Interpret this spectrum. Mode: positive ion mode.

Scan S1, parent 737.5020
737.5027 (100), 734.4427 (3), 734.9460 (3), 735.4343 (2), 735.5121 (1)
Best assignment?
Best ion formula, uncertain: C36H74NaO13+. This scan alone may not settle the call. RT = 4.7 min

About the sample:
Organism or sample type: Homo sapiens
Mass spectrometer: maXis
Sample: clinical group: healthy; material: skin
Study: DrugMetabolism
